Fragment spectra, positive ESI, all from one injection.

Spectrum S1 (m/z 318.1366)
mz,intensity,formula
162.0220,100,C5H8NO3S+ (loss of C9H16O2)
122.0270,79,C3H8NO2S+ (loss of C11H16O3)
130.0498,39,C5H8NO3+ (loss of C9H16O2S)
164.0376,37,C5H10NO3S+ (loss of C9H14O2)
95.0855,24,C7H11+
81.0700,16,C6H9+
109.1011,15,C8H13+
84.0444,12,C4H6NO+
76.0217,9,C2H6NS+
146.0270,9,C5H8NO2S+ (loss of C9H16O3)
118.0320,9,C4H8NOS+
120.9953,9,C3H5O3S+ (loss of C11H19NO2)
137.0961,8,C9H13O+ (loss of C5H11NO4S)
93.0699,7,C7H9+
301.1805,7,
116.0164,6,C4H6NOS+
119.0855,6,C9H11+ (loss of C5H13NO5S)
148.0603,5,C5H10NO4+ (loss of C9H14OS)
67.0545,5,C5H7+
120.0114,5,C3H6NO2S+ (loss of C11H18O3)
107.0855,5,C8H11+
163.1481,5,C12H19+ (loss of C2H5NO5S)
Assignment: Best ion formula, uncertain: C14H24NO5S+. RT 245 s.

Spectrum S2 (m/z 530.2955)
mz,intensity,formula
159.1169,100,C12H15+
121.1011,84,C9H13+
301.2154,80,C20H29O2+
95.0855,69,C7H11+
187.1481,53,C14H19+
119.0855,50,C9H11+
133.1011,37,C10H13+
107.0855,36,C8H11+
145.1012,36,C11H13+
81.0700,33,C6H9+
147.1168,33,C11H15+
93.0699,31,C7H9+
99.0440,26,C5H7O2+
105.0698,24,C8H9+
109.1012,22,C8H13+
227.1794,21,C17H23+
165.0910,19,C10H13O2+
171.1169,18,C13H15+
173.1325,18,C13H17+
157.1012,16,C12H13+
131.0855,16,C10H11+
135.1167,15,C10H15+
Assignment: Best ion formula, uncertain: C26H44NO10+. RT 240 s.

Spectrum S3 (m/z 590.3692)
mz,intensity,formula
197.0809,100,C10H13O4+
198.0842,22,
590.3680,15,C33H52NO8+ (precursor)
299.2364,10,C21H31O+
414.3378,9,C27H44NO2+ (loss of C6H8O6)
61.0400,6,
257.2258,6,C19H29+
237.1118,5,C13H17O4+
335.1863,4,C19H27O5+
281.2261,4,C21H29+
317.2459,4,
95.0857,4,C7H11+
141.0181,4,
300.2387,4,
81.0701,3,
161.1324,3,
109.1012,3,
336.1871,3,
123.1172,3,
Assignment: Best ion formula, uncertain: C33H52NO8+. A better scan would help confirm this. RT 242 s.

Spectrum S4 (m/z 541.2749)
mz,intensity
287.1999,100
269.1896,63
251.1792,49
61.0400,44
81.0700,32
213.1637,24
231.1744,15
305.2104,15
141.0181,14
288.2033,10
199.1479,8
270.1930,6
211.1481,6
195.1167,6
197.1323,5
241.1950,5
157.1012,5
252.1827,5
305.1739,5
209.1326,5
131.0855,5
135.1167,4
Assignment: Ranked ion formulas (unconfirmed): C26H41N2O10+ (100% of fragment height). Small ions: 157.1012 C12H13+, 81.0700 C6H9+. RT 240 s.

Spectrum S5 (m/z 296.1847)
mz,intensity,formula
180.1019,100,C10H14NO2+ (loss of C6H12O2)
130.0499,73,C5H8NO3+ (loss of C11H18O)
296.1855,72,C16H26NO4+ (precursor)
61.0401,43,
71.0858,42,C5H11+
120.0808,34,C8H10N+ (loss of C8H16O4)
93.0700,28,C7H9+
81.0700,27,C6H9+
151.1117,24,C10H15O+ (loss of C6H11NO3)
99.0806,21,C6H11O+ (loss of C10H15NO3)
95.0853,20,C7H11+
137.0598,19,C8H9O2+ (loss of C8H17NO2)
79.0544,19,C6H7+
218.1537,19,C14H20NO+ (loss of C2H6O3)
109.1012,19,C8H13+ (loss of C8H13NO4)
121.1011,18,C9H13+ (loss of C7H13NO4)
84.0445,18,C4H6NO+
67.0546,18,C5H7+
138.0546,17,C7H8NO2+ (loss of C9H18O2)
133.1011,16,C10H13+ (loss of C6H13NO4)
107.0858,16,C8H11+ (loss of C8H15NO4)
135.1166,14,C10H15+ (loss of C6H11NO4)
Assignment: Best ion formula, uncertain: C16H26NO4+. This ion alone may not settle the call. RT 241 s.

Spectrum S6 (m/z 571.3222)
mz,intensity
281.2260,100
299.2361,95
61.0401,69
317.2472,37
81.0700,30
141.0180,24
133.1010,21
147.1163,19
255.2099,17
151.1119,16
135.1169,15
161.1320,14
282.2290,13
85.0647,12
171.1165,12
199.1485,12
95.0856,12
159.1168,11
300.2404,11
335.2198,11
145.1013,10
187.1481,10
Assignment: Ranked ion formulas (unconfirmed): C28H47N2O10+ (97% of fragment height). Small ions: 171.1165 C13H15+, 161.1320 C12H17+, 159.1168 C12H15+, 151.1119 C10H15O+, 147.1163 C11H15+, 145.1013 C11H13+, 135.1169 C10H15+, 133.1010 C10H13+, 95.0856 C7H11+, 85.0647 C5H9O+, 81.0700 C6H9+. RT 243 s.

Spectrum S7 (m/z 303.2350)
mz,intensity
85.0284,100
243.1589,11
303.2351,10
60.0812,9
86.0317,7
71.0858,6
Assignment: Ranked ion formulas (unconfirmed): C17H35O2S+ (61% of fragment height). Small ions: 85.0284 C4H5O2+, 71.0858 C5H11+, 60.0812 C3H10N+. Possible markers: 85.0284 (the acylcarnitine marker). RT 242 s.

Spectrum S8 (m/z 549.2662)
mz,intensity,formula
149.0233,100,C8H5O3+
373.2358,98,C21H34NaO4+ (loss of C6H8O6)
197.0808,87,C10H13O4+
81.0336,85,C5H5O+
135.0440,81,C8H7O2+
198.0843,64,
150.0268,46,
203.0706,43,C12H11O3+
199.0858,38,
136.0474,34,
204.0740,32,
114.0662,29,
135.1169,28,C10H15+
549.2615,28,C27H42NaO10+ (precursor)
159.1169,28,C12H15+
95.0855,22,C7H11+
107.0856,22,C8H11+
81.0699,21,C6H9+
231.0656,19,C13H11O4+
336.0943,18,
85.0286,18,C4H5O2+
187.0756,18,C12H11O2+
Assignment: C27H42NaO10+; most likely C27H42O10 as [M+Na]+. No structure assigned. This ion alone may not settle the call. RT 241 s.

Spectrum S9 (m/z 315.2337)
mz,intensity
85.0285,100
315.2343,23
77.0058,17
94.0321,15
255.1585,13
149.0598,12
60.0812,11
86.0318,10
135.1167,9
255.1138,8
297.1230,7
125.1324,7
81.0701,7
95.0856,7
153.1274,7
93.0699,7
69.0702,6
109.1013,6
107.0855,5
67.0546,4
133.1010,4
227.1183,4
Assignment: Small ions: 153.1274 C10H17O+, 135.1167 C10H15+, 125.1324 C9H17+, 109.1013 C8H13+, 95.0856 C7H11+, 93.0699 C7H9+, 85.0285 C4H5O2+, 81.0701 C6H9+, 69.0702 C5H9+, 60.0812 C3H10N+. Possible markers: 85.0285 (the acylcarnitine marker). RT 241 s.

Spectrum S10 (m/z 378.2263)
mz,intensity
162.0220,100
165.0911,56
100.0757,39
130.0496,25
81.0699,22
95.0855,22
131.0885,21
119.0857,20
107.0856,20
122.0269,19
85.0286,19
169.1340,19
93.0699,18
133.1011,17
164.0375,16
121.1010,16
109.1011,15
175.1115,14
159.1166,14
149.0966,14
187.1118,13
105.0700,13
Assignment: Small ions: 169.1340 C9H17N2O+, 159.1166 C12H15+, 149.0966 C10H13O+, 133.1011 C10H13+, 130.0496 C5H8NO3+, 121.1010 C9H13+, 119.0857 C9H11+, 109.1011 C8H13+, 107.0856 C8H11+, 105.0700 C8H9+, 100.0757 C5H10NO+, 95.0855 C7H11+, 93.0699 C7H9+, 85.0286 C4H5O2+, 81.0699 C6H9+. RT 242 s.

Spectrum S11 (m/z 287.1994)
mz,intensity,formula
287.2000,100,C19H27O2+ (precursor)
229.1588,24,C16H21O+ (loss of C3H6O)
269.1895,18,C19H25O+ (loss of H2O)
130.0499,12,
81.0700,9,C6H9+
85.0285,7,C4H5O2+
211.1484,7,C16H19+ (loss of C3H8O2)
109.1011,7,C8H13+ (loss of C11H14O2)
95.0855,7,C7H11+ (loss of C12H16O2)
205.1223,7,C13H17O2+ (loss of C6H10)
187.1116,6,C13H15O+ (loss of C6H12O)
147.0796,6,C10H11O+ (loss of C9H16O)
145.1012,6,C11H13+ (loss of C8H14O2)
251.1796,5,C19H23+ (loss of 2 H2O)
161.0961,5,C11H13O+ (loss of C8H14O)
107.0854,5,C8H11+ (loss of C11H16O2)
123.1168,5,C9H15+ (loss of C10H12O2)
191.1066,5,C12H15O2+ (loss of C7H12)
93.0699,5,C7H9+ (loss of C12H18O2)
159.0804,5,C11H11O+ (loss of C8H16O)
121.1012,5,C9H13+ (loss of C10H14O2)
159.1170,5,C12H15+ (loss of C7H12O2)
Assignment: Best ion formula, uncertain: C19H27O2+. RT 239 s.

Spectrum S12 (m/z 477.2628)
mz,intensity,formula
175.0390,100,C10H7O3+
85.0285,69,C4H5O2+
477.2614,38,C22H41N2O7S+ (precursor)
255.1587,25,C14H23O4+
223.1690,24,C14H23O2+
95.0854,21,C7H11+
112.0757,20,C6H10NO+
215.0703,19,
223.1333,15,C13H19O3+
300.1588,15,
153.1274,14,C10H17O+
109.1011,14,C8H13+
302.1319,13,
69.0702,13,C5H9+
149.1327,13,C11H17+
81.0701,12,C6H9+
266.2477,11,C17H32NO+
302.1677,11,
205.1586,11,C14H21O+
284.2572,10,C17H34NO2+ (loss of C5H7NO5S)
121.1012,10,C9H13+
187.1481,9,C14H19+
Assignment: C22H41N2O7S+; most likely C22H40N2O7S as [M+H]+. No structure assigned. A better scan would help confirm this. RT 243 s.

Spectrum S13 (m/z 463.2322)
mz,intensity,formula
85.0285,100,C4H5O2+
287.2000,65,C19H27O2+ (loss of C6H8O6)
269.1897,63,C19H25O+ (loss of C6H10O7)
463.2314,39,C25H35O8+ (precursor)
81.0700,32,C6H9+
187.1117,23,C13H15O+
189.1273,22,C13H17O+
283.1901,19,C16H27O4+ (loss of C9H8O4)
159.1170,17,C12H15+
161.0962,17,C11H13O+
147.1168,17,C11H15+
181.1588,14,C12H21O+
209.1325,13,C16H17+
144.1019,12,
185.1325,12,C14H17+
130.0864,11,
251.1798,10,C19H23+
60.0812,10,
107.0854,10,C8H11+
133.1011,9,C10H13+
95.0856,9,C7H11+
93.0699,8,C7H9+
Assignment: C25H35O8+; most likely C25H34O8 as [M+H]+. No structure assigned. RT 242 s.
Chance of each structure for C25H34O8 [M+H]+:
- 6-dehydrotestosterone 17-glucosiduronic acid, CC12CCC(=O)C=C1C=CC1C2CCC2(C)C(OC3OC(C(=O)O)C(O)C(O)C3O)CCC12: 7%
- CC12CCC3C(CC=C4C=C(OC5OC(C(=O)O)C(O)C(O)C5O)CCC43C)C1CCC2=O: 5%
- other: 88%

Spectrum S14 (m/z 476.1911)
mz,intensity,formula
215.0703,100,C13H11O3+
112.0757,92,C6H10NO+
300.1588,78,C18H22NO3+ (loss of C6H8O6)
85.0285,50,C4H5O2+
169.0648,31,C12H9O+
86.0965,25,C5H12N+
69.0702,22,C5H9+
187.0754,18,C12H11O2+
197.0598,16,C13H9O2+
109.1011,13,C8H13+
282.2425,12,
255.1588,11,C14H23O4+
84.0809,11,C5H10N+
164.1070,10,C10H14NO+
95.0855,10,C7H11+
153.1274,9,C10H17O+
239.1640,9,C14H23O3+
173.0595,9,C11H9O2+
240.2317,8,
81.0700,7,C6H9+
141.0698,7,C11H9+
149.0596,5,C9H9O2+
Assignment: C24H30NO9+; most likely C24H29NO9 as [M+H]+. No structure assigned. RT 241 s.

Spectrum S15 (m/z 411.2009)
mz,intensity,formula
135.1167,100,C10H15+
109.1012,99,C8H13+
107.0855,88,C8H11+
93.0699,84,C7H9+
189.1637,65,C14H21+
133.1011,40,C10H13+
95.0855,37,C7H11+
147.1168,33,C11H15+
119.0855,28,C9H11+
85.0284,24,C4H5O2+
217.1587,23,C15H21O+ (loss of C6H10O7)
81.0700,21,C6H9+
121.1011,21,C9H13+
105.0699,19,C8H9+
175.1480,16,C13H19+
161.0960,14,C11H13O+
179.1064,14,C11H15O2+
69.0701,12,C5H9+
173.1324,12,C13H17+
113.0233,11,C5H5O3+
235.1690,11,C15H23O2+ (loss of C6H8O6)
109.0648,11,C7H9O+
Assignment: Best ion formula, uncertain: C21H31O8+. RT 245 s.

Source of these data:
Organism: Homo sapiens
Mass spectrometer: Q Exactive
Material: urine
Method: C18 RP-UHPLC, positive mode, Q Exactive
Dataset: IIN - Seed Urine Data
